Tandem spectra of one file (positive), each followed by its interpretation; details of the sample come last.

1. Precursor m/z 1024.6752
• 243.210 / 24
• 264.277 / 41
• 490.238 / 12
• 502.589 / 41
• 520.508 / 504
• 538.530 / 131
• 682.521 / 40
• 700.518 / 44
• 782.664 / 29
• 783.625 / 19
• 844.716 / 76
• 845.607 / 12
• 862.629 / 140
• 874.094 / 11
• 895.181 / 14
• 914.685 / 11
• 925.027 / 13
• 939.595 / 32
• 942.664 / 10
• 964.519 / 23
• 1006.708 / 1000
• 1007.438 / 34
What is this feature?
Ion formula probably C52H98NO18+. Some main peaks are unassigned, so the spectrum may be mixed. Elutes at 17.9 min.

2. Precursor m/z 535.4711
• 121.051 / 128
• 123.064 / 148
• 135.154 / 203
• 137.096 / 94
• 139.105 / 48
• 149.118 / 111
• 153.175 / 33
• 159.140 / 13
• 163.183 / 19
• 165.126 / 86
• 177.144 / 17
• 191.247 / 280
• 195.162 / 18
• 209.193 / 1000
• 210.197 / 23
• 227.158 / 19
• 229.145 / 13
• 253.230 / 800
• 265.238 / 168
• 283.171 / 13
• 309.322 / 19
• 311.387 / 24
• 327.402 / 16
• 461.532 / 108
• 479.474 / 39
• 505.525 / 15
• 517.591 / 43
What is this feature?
Fragments with one fitting formula: 137.096 C9H13O+, 121.051 C5H5N4+. Formula: undetermined. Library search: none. Elutes at 18.1 min.

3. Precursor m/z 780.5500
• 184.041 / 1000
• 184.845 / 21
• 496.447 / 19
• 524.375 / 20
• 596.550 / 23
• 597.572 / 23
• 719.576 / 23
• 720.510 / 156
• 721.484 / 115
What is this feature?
Ion formula probably C44H79NO8P+. A better scan would help confirm this. Elutes at 17.7 min.

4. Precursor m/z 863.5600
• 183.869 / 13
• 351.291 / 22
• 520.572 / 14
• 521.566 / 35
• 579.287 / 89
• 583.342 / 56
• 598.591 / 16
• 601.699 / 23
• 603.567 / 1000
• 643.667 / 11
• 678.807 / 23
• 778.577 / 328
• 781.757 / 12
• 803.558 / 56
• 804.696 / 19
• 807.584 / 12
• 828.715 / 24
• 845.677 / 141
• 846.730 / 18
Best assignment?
Ion formula probably C45H84O13P+. A better scan would help confirm this. Elutes at 17.4 min.

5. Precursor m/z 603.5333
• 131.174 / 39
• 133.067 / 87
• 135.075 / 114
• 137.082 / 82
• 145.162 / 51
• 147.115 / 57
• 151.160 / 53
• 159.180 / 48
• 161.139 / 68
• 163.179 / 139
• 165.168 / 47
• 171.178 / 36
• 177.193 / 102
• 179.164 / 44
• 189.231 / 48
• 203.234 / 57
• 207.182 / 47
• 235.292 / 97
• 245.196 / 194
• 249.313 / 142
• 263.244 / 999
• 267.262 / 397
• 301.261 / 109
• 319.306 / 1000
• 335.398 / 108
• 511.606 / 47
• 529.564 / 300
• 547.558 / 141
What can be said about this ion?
Ion formula probably C39H71O4+. Some main peaks are unassigned, so the spectrum may be mixed. Elutes at 17.5 min.

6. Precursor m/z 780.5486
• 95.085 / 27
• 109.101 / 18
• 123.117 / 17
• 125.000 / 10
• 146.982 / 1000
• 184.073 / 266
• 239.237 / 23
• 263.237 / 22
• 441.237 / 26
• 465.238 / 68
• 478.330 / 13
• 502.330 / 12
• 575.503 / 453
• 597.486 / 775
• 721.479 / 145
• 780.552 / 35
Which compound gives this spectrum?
Fragments: 575.503 C37H67O4+, 146.982 C2H5NaO4P+. Ion C42H80NNaO8P+, likely [M+Na]+ of C42H80NO8P; structure open. Likely class: Glycerophospholipids. Confidence 0.83. Elutes at 19.2 min.

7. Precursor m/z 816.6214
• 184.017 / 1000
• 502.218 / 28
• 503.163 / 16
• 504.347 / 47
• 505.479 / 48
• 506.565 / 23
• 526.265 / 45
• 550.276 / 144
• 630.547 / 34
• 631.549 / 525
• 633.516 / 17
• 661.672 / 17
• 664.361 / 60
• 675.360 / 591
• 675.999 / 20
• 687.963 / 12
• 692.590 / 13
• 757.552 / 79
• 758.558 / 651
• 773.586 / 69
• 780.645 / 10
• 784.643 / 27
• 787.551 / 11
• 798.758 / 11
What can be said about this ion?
Ion formula probably C44H87N3O8P+. This ion alone may not settle the call. Elutes at 19.4 min.

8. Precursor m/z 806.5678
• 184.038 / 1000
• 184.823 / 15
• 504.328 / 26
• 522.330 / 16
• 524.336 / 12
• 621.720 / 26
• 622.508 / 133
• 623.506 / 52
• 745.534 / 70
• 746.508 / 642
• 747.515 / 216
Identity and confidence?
Ion C46H81NO8P+, likely [M+H]+ of C46H80NO8P; structure open. Likely class: Glycerophospholipids. Confidence 0.80. Elutes at 18.0 min.

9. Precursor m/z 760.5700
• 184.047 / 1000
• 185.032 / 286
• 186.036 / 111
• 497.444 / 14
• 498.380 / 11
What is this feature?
Ion formula probably C45H78NO8+. A better scan would help confirm this. Some main peaks are unassigned, so the spectrum may be mixed. Elutes at 19.3 min.

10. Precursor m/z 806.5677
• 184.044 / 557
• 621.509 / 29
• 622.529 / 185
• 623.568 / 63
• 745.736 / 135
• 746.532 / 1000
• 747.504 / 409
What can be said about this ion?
Ion formula probably C46H81NO8P+. Elutes at 18.7 min.

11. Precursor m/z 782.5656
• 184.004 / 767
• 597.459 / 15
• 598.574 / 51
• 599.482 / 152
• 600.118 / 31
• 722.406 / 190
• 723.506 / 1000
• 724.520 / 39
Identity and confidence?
Ion formula probably C42H82NNaO8P+. Some main peaks are unassigned, so the spectrum may be mixed. Elutes at 19.1 min.

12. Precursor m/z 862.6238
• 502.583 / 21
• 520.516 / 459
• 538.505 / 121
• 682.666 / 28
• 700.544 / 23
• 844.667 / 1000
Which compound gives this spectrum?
The ion is C46H88NO13+. A better scan would help confirm this. Some main peaks are unassigned, so the spectrum may be mixed. Elutes at 18.3 min.

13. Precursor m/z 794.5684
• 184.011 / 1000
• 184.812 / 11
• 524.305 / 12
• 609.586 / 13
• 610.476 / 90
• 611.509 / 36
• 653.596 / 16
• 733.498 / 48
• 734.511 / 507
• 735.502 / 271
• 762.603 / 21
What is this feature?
Ion formula probably C45H81NO8P+. Some main peaks are unassigned, so the spectrum may be mixed. Elutes at 18.2 min.

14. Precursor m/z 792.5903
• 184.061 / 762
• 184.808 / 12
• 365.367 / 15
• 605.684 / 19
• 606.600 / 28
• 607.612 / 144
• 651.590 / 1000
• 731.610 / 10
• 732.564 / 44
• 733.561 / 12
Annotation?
Ion formula probably C46H83NO7P+. A better scan would help confirm this. Elutes at 19.7 min.

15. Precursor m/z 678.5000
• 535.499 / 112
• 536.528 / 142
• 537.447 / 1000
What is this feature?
Ion formula probably C44H69ClNO2+. A better scan would help confirm this. Elutes at 18.2 min.

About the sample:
Source: Homo sapiens
Acquired on: LTQ Velos ETD
Material: blood plasma
Clinical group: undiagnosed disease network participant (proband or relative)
Method: LC-MS/MS lipidomics, positive mode
Project: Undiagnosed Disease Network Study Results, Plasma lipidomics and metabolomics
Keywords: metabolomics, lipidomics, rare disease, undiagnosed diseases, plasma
